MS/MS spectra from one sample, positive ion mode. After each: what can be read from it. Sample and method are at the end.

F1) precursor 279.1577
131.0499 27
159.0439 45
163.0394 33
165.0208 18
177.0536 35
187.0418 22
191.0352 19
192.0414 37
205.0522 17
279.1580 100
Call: The ion is C14H24NaO4+. Another ion of the same compound would help confirm this. Some main peaks are unassigned, so the spectrum may be mixed. Retention time: 212 s.

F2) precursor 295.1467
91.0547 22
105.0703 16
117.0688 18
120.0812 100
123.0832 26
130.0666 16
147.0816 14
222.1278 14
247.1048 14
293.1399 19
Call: Low-mass fragments fit 120.0812 C8H10N+, 105.0703 C8H9+, 91.0547 C7H7+. Retention time: 208 s.

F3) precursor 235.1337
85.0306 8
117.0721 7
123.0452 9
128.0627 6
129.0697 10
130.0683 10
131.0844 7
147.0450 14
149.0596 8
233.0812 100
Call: Tentative composition C14H19O3+. Some main peaks are unassigned, so the spectrum may be mixed. Retention time: 160 s.

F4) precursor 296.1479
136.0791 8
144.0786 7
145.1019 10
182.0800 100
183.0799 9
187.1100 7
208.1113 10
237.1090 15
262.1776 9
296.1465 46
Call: Tentative composition C13H23NNaO5+. Retention time: 191 s.
Peaks:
- 296.1465: precursor
- 187.1100: C11H16NaO+
- 182.0800: C7H13NNaO3+
- 145.1019: C11H13+
- 144.0786: C8H11NNa+

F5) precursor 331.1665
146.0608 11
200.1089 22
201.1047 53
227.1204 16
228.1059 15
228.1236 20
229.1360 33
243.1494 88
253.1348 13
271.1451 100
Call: Tentative composition C18H23N2O4+. Retention time: 139 s.
Peaks:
- 271.1451: C16H19N2O2+
- 253.1348: C16H17N2O+
- 243.1494: C15H19N2O+
- 228.1236: C11H18NO4+
- 146.0608: C9H8NO+

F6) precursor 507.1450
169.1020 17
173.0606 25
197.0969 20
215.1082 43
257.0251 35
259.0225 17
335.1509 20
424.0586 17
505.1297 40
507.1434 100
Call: Low-mass fragments fit 169.1020 C13H13+. Retention time: 206 s.

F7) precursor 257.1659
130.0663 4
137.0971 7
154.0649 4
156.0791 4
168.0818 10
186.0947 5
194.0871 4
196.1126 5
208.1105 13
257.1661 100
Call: Likely formula C16H20N2O ([M+H]+, ion C16H21N2O+). Retention time: 88 s.

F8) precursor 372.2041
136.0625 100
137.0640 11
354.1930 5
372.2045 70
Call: Tentative composition C19H26N5O3+. Retention time: 191 s.
Peaks:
- 372.2045: precursor
- 354.1930: C19H24N5O2+
- 136.0625: C5H6N5+

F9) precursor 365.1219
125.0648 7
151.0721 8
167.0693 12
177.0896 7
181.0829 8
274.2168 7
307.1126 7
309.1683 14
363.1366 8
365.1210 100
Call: Tentative composition C16H22NaO8+. Retention time: 201 s.

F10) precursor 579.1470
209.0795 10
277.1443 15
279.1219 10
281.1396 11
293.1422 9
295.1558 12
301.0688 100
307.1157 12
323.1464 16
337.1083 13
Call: Likely formula C14H14O6 ([2M+Na]+, ion C28H28NaO12+). Another ion of the same compound would help confirm this. Retention time: 188 s.
Peaks:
- 337.1083: C20H17O5+
- 307.1157: C14H20NaO6+
- 301.0688: C14H14NaO6+
- 295.1558: C16H23O5+
- 281.1396: C15H21O5+
- 279.1219: C13H20NaO5+
- 277.1443: C16H21O4+
- 209.0795: C9H14NaO4+

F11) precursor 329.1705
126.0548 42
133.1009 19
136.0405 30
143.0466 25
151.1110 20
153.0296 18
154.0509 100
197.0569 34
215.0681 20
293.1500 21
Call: Tentative composition C15H25N2O6+. Retention time: 193 s.
Peaks:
- 293.1500: C15H21N2O4+
- 215.0681: C8H11N2O5+
- 197.0569: C8H9N2O4+
- 154.0509: C7H8NO3+
- 153.0296: C6H5N2O3+
- 143.0466: C5H7N2O3+
- 136.0405: C7H6NO2+
- 133.1009: C10H13+
- 126.0548: C6H8NO2+

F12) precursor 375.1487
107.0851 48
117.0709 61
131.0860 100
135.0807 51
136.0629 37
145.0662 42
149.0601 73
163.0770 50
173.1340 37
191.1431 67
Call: Low-mass fragments fit 173.1340 C13H17+, 131.0860 C10H11+, 117.0709 C9H9+. Retention time: 196 s.

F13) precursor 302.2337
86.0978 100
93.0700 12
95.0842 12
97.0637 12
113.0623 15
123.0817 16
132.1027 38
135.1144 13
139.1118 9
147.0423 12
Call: Likely formula C16H31NO4 ([M+H]+, ion C16H32NO4+). Class: Carboxylic acids and derivatives. Retention time: 203 s.
Peaks:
- 139.1118: C9H15O+
- 132.1027: C6H14NO2+
- 93.0700: C7H9+
- 86.0978: C5H12N+

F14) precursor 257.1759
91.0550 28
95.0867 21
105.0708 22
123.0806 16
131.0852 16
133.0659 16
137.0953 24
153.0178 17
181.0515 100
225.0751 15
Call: Low-mass fragments fit 95.0867 C7H11+. Retention time: 171 s.

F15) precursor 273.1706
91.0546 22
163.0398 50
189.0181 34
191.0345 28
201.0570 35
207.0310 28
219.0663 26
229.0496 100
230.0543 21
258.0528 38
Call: Tentative composition C14H25O5+. Some main peaks are unassigned, so the spectrum may be mixed. Retention time: 175 s.

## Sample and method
Source: Acrodontium salmoneum
Instrument: impact HD
Preparation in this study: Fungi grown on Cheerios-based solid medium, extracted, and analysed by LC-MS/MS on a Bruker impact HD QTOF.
Medium: Cheerios-based medium
Material: fungal culture extract
Data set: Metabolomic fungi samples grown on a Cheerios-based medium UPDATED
